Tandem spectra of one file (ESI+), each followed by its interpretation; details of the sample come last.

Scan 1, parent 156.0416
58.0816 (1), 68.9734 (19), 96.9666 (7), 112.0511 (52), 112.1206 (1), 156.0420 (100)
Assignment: Composition C3H11NO4P+; not identified further. A better scan would help confirm this. Retention 9.8 min.

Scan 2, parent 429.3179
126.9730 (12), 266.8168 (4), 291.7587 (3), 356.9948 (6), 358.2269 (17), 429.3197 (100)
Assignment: Best ion formula, uncertain: C22H46NaO6+. A better scan would help confirm this. Retention 9.6 min.

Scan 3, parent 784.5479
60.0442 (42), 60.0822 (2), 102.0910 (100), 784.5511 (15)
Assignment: Best ion formula, uncertain: C43H79NO9P+. Retention 9.7 min.
Annotated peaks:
  60.0442: C2H6NO+
  102.0910: C5H12NO+
  784.5511: C43H79NO9P+ (precursor)

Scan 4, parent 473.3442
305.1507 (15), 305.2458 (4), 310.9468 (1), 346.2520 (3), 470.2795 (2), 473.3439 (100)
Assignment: Best ion formula, uncertain: C24H50NaO7+. A better scan would help confirm this. Retention 9.6 min.

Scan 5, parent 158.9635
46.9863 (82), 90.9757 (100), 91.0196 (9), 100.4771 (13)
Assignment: Reads as inorganic or metal-containing ion. A better scan would help confirm this. Retention 9.8 min.

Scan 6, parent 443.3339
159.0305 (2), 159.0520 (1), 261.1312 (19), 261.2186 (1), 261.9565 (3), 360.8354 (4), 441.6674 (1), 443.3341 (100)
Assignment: Best ion formula, uncertain: C23H48NaO6+. Retention 9.4 min.
Annotated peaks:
  261.1312: C10H22NaO6+
  443.3341: C23H48NaO6+ (precursor)
Ranked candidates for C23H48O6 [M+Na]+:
  0.17 2-[2-[2-[2-(2-tridecoxyethoxy)ethoxy]ethoxy]ethoxy]ethanol, CCCCCCCCCCCCCOCCOCCOCCOCCOCCO
  0.83 none of these

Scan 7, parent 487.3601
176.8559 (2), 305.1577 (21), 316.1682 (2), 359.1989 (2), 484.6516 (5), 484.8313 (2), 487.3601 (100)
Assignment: Best ion formula, uncertain: C25H52NaO7+. Class: Organooxygen compounds. Retention 9.4 min.
Annotated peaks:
  305.1577: C12H26NaO7+
  487.3601: C25H52NaO7+ (precursor)
Ranked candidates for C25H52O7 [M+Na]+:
  0.46 CCCCCCCCCCCCCOCCOCCOCCOCCOCCOCCO
  0.54 none of these

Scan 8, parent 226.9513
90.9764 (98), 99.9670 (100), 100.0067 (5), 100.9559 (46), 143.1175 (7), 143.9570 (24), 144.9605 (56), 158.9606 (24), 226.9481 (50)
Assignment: Likely salt cluster ion: C3HO4F3Na3+. A better scan would help confirm this. Retention 9.8 min.

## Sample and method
Species: Thapsia garganica
Preparation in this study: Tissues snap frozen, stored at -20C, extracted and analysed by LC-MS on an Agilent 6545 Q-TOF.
Study: Thapsia Chemical Defense
